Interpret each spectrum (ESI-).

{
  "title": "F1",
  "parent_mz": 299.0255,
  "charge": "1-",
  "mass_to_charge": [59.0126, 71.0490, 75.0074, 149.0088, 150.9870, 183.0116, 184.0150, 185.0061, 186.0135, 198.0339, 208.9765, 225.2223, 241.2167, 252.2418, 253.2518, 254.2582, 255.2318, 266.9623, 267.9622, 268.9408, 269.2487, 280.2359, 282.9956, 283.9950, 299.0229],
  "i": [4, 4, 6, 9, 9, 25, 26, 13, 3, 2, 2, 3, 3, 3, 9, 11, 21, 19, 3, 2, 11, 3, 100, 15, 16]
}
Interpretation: Low-mass fragments fit 75.0074 C2H3O3-. Candidate ion formulas, none certain: C10H11N4O3S2-, score 0.12. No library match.

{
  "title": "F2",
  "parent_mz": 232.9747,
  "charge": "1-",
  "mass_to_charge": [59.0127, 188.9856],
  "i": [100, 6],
  "label": ["C2H3O2-", "C8H7Cl2O-"]
}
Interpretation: C9H7Cl2O3-; most likely C9H8Cl2O3 as [M-H]-. No structure assigned. Estimated probability 0.86.

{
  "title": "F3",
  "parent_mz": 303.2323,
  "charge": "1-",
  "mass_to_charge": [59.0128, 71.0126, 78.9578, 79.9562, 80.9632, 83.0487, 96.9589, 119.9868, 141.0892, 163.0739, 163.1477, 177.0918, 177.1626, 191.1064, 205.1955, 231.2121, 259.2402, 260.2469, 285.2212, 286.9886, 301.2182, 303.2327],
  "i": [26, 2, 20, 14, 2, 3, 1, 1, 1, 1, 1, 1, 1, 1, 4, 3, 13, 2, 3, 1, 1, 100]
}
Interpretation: Precursor loses H2O to 285.2212, CO2 to 259.2402. Low-mass fragments fit 71.0126 C3H3O2-, 59.0128 C2H3O2-. No formula scored well. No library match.

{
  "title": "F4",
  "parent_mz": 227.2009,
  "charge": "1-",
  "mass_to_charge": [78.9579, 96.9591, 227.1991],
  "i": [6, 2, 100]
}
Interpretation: Tentative composition C14H27O2-. This scan alone may not settle the call.

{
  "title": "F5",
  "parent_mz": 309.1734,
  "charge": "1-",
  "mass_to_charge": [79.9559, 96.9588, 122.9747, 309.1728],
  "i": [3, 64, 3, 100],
  "label": ["", "HO4S-", "C2H3O4S-", "C14H29O5S- precursor"]
}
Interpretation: [M-H]- of C14H30O5S; probably C12-ae1s (tentative), CCCCCCCCCCCCOCCOS(=O)(=O)O or a near isomer. Class: Organic sulfuric acids and derivatives. Estimated probability 0.81.
Chance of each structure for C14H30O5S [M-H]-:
- C12-ae1s (tentative), CCCCCCCCCCCCOCCOS(=O)(=O)O (0.81)
- other (0.19)

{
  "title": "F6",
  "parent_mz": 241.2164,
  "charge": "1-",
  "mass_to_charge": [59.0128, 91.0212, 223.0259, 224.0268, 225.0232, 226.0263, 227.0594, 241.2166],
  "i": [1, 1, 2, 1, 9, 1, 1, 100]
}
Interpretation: C15H29O2-; most likely C15H30O2 as [M-H]-. No structure assigned.

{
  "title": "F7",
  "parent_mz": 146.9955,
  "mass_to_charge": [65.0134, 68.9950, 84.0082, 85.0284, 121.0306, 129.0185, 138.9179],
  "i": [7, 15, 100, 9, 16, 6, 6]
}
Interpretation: Candidate ion formulas, none certain: C4H4ClN2O2-, score 0.58. The first would be C4H5ClN2O2 as [M-H]-. Assuming C4H4ClN2O2-: assigned ions: 84.0082 C3H2NO2-, 65.0134 C3HN2-. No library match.

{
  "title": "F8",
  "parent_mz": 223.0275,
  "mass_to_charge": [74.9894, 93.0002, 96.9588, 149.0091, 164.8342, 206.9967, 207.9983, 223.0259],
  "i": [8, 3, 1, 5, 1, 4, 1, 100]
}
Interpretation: Candidate ion formulas, none certain: C8H7N4O2S-, score 0.16. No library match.

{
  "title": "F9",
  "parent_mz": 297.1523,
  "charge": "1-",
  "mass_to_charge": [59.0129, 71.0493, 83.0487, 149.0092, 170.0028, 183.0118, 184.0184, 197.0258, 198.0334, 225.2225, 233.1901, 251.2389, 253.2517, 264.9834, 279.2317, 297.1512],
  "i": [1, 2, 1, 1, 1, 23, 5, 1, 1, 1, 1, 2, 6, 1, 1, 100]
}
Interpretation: The ion is C16H25O3S-. This scan alone may not settle the call.

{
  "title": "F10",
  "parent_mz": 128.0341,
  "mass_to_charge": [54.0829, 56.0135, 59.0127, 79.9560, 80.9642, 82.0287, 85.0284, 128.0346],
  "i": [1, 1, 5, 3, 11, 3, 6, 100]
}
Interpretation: The ion is C5H6NO3-.

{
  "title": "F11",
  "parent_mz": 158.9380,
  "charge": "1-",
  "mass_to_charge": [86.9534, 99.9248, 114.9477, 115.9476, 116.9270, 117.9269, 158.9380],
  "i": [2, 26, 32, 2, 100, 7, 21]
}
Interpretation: Likely metal adduct ion. Estimated probability 0.82.

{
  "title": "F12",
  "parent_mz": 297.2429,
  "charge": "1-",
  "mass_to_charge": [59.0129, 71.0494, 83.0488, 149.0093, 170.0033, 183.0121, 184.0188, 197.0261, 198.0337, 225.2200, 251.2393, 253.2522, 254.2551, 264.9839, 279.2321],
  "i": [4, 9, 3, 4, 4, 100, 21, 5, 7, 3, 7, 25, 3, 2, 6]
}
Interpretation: The ion is C18H33O3-.

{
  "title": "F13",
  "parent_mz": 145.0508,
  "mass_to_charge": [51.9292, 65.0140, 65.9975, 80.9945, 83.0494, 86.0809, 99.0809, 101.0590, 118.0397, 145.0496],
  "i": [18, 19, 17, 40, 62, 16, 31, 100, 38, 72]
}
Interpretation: The ion is C6H9O4-. Possibly formed in the source.

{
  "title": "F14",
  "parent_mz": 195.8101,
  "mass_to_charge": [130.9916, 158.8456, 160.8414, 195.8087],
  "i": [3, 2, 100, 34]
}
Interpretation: Likely inorganic or metal-containing ion. Estimated probability 0.80.

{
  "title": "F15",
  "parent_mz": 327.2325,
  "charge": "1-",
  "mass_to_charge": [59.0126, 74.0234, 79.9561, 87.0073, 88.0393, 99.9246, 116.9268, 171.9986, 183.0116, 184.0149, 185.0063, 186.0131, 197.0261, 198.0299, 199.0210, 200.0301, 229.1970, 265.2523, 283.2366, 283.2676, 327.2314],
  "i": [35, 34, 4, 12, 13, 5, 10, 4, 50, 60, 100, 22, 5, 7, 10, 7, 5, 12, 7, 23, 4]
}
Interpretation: Low-mass fragments fit 88.0393 C3H6NO2-, 87.0073 C3H3O3-, 74.0234 C2H4NO2-, 59.0126 C2H3O2-. Possible markers: 74.0234 (glycinate). No formula scored well. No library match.

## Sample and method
Source given for the study: Rattus norvegicus
Mass spectrometer: Thermo Q Exactive HF-X Orbitrap
Method: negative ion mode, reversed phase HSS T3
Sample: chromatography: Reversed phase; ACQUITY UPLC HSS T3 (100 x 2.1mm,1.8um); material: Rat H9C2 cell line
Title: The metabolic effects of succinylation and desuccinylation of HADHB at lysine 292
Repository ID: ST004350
